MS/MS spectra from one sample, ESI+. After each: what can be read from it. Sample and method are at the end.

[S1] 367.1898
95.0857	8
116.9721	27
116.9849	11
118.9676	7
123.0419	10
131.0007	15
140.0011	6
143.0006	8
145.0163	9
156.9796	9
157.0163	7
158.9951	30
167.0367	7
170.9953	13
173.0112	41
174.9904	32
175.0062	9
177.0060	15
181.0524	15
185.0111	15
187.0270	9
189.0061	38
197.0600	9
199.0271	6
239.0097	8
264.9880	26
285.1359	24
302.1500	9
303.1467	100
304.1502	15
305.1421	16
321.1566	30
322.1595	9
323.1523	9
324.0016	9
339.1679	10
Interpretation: Fragments with one fitting formula: 95.0857 C7H11+. RT 380 s.

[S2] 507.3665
75.9012	3
79.0543	4	C6H7+
81.0700	3
93.0701	4	C7H9+
95.0854	6	C7H11+
107.0856	4
121.1014	4
133.1013	5	C10H13+
193.8306	3
215.8062	4
224.8127	4
227.1024	6
227.1249	16	C10H20NaO4+
233.2769	3
330.6785	4
339.2506	100	C18H36NaO4+
340.2537	20
402.0374	4
430.1357	3
507.3666	24	C28H52NaO6+ precursor
Interpretation: C28H52NaO6+; most likely C28H52O6 as [M+Na]+. No structure assigned. Another ion of the same compound would help confirm this. RT 377 s.

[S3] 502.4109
55.0548	7	C4H7+
57.0704	11	C4H9+
67.0546	14	C5H7+
69.0703	17	C5H9+
71.0859	11	C5H11+
81.0700	20	C6H9+
83.0857	19	C6H11+
95.0856	24	C7H11+
97.0647	7	C6H9O+
97.1012	25	C7H13+
107.0857	11	C8H11+
109.1013	17	C8H13+
111.1171	10	C8H15+
119.0859	6	C9H11+
121.1012	6	C9H13+
123.0804	5	C8H11O+
125.1329	6	C9H17+
133.1016	15	C10H13+
135.1176	5	C10H15+
137.0966	6	C9H13O+
137.1330	7	C10H17+
141.1280	5	C9H17O+
149.1328	7	C11H17+
151.1123	10	C10H15O+
179.1435	8	C12H19O+
205.0814	11
207.1751	5	C14H23O+
245.2261	11	C18H29+
263.2373	25	C18H31O+
281.2480	24	C18H33O2+
299.2586	19	C18H35O3+
300.2615	5
302.9271	5
343.2223	16
361.2324	100
362.2364	10
Interpretation: C28H56NO6+; most likely C28H52O6 as [M+NH4]+. No structure assigned. A better scan would help confirm this. RT 376 s.

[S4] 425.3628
61.0850	5
63.0951	6
69.0702	12	C5H9+
71.0859	8	C5H11+
81.0701	14	C6H9+
83.0855	7	C6H11+
89.0598	9
90.9765	9
93.0700	10	C7H9+
95.0856	21	C7H11+
97.1013	8	C7H13+
107.0109	7
111.1172	7	C8H15+
119.0861	10	C9H11+
123.0809	14	C8H11O+
137.1331	8	C10H17+
147.1171	8	C11H15+
161.1325	9	C12H17+
346.8273	8
389.3423	100	C26H45O2+ (2 H2O lost)
390.3450	29
Interpretation: C26H49O4+; most likely C26H48O4 as [M+H]+. No structure assigned. RT 378 s.

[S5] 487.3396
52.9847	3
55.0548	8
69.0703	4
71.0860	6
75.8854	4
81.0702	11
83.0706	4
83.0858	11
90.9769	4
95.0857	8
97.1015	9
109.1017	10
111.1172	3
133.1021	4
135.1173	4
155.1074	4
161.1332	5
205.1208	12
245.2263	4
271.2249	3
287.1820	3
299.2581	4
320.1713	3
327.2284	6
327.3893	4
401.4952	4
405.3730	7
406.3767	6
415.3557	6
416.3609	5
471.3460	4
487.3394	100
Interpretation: Fragments with one fitting formula: 161.1332 C12H17+, 135.1173 C10H15+, 111.1172 C8H15+, 109.1017 C8H13+, 97.1015 C7H13+, 95.0857 C7H11+, 83.0858 C6H11+, 81.0702 C6H9+, 71.0860 C5H11+, 69.0703 C5H9+. RT 376 s.

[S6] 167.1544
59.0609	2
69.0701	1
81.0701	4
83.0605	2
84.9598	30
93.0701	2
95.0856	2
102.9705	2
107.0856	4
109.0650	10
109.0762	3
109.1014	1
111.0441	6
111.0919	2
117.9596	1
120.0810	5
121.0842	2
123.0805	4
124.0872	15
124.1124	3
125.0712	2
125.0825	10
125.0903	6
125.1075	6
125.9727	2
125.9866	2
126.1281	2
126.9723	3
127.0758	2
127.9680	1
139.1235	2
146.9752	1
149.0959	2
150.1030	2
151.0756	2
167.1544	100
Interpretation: Tentative composition C10H19N2+. This spectrum alone may not be enough to confirm it. RT 383 s.

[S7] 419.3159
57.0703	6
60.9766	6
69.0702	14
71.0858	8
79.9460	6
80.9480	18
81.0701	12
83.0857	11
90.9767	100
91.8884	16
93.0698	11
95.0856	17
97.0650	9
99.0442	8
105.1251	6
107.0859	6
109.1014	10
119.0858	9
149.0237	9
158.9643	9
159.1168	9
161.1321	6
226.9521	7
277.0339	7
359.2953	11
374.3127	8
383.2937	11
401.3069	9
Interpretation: Ion formula C26H43O4+; adduct and structure open. Some main peaks are unassigned, so the spectrum may be mixed. RT 380 s.

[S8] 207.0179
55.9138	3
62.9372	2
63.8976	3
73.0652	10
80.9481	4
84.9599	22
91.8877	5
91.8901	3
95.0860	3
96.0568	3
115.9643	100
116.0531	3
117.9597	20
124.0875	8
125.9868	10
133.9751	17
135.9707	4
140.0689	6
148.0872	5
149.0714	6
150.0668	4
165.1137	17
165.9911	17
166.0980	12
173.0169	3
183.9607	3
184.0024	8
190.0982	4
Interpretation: Reads as inorganic or metal-containing ion. A better scan would help confirm this. RT 381 s.

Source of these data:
Organism or sample type: Homo sapiens
Instrument: Q Exactive
Study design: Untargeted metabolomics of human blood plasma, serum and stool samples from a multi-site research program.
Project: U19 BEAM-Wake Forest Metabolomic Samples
